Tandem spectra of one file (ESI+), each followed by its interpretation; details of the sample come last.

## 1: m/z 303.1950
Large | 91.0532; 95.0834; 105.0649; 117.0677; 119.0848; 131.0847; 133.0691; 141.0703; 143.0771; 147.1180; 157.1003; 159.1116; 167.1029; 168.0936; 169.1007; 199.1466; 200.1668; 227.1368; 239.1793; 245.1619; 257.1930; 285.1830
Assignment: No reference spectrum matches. No formula scored well. Precursor loses H2O to 285.1830, CH2O2 + H2O to 239.1793. Fragments with one fitting formula: 169.1007 C13H13+, 157.1003 C12H13+, 141.0703 C11H9+, 131.0847 C10H11+, 119.0848 C9H11+. Elutes at 2.9 min.

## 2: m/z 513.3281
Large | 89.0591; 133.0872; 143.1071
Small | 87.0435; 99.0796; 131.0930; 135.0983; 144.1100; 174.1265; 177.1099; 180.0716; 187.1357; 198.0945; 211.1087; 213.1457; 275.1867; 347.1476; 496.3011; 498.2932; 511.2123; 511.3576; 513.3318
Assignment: Best ion formula, uncertain: C24H49O11+. Another ion of the same compound would help confirm this. Elutes at 3.0 min.

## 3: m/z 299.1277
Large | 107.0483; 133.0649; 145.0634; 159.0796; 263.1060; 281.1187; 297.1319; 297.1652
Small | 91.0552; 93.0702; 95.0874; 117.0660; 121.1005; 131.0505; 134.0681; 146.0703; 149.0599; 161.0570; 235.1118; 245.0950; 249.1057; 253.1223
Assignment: Main product ions: 263.1060 C18H15O2+, 159.0796 C11H11O+, 149.0599 C9H9O2+, 133.0649 C9H9O+, 107.0483 C7H7O+, 93.0702 C7H9+. Likely Enterolactone, O=C1OCC(Cc2cccc(O)c2)C1Cc1cccc(O)c1 (C18H18O4, [M+H]+). Class: Furanoid lignans. Elutes at 3.1 min.
Chance of each structure for C18H18O4 [M+H]+: 0.87 Enterolactone, O=C1OCC(Cc2cccc(O)c2)C1Cc1cccc(O)c1; 0.13 none of these

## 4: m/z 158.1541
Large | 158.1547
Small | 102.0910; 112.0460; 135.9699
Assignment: Likely formula C9H19NO ([M+H]+, ion C9H20NO+). Elutes at 3.1 min.

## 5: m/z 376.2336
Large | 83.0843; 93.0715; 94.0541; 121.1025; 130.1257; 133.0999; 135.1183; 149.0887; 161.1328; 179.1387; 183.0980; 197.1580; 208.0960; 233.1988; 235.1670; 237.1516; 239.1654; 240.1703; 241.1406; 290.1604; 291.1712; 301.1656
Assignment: The ion is C18H34NO7+. A better scan would help confirm this. Elutes at 3.2 min.

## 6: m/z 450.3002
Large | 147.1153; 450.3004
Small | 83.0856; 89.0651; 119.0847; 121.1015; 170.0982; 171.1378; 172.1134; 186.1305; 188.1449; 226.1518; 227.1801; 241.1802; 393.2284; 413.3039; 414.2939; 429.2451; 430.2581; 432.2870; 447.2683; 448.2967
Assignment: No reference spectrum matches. No formula scored well. Fragments with one fitting formula: 121.1015 C9H13+, 119.0847 C9H11+, 83.0856 C6H11+. Elutes at 3.3 min.

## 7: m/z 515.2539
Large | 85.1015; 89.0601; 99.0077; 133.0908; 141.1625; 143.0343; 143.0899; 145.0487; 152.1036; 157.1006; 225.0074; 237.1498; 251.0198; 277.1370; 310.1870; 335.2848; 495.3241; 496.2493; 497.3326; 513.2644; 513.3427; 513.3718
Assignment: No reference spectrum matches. No formula scored well. Fragments with one fitting formula: 157.1006 C12H13+, 99.0077 C4H3O3+, 89.0601 C4H9O2+, 85.1015 C6H13+. Often a marker: 89.0601 (polyethylene glycol unit); isomers are possible. Elutes at 3.3 min.

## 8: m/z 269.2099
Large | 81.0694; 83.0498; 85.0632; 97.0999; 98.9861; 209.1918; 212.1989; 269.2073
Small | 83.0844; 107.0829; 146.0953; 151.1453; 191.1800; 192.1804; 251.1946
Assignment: Best ion formula, uncertain: C14H30NaO3+. Another ion of the same compound would help confirm this. Elutes at 4.3 min.

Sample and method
Sample origin: Homo sapiens
MS platform: maXis
This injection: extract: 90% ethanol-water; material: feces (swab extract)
Study: AMG Veg 500 09222016
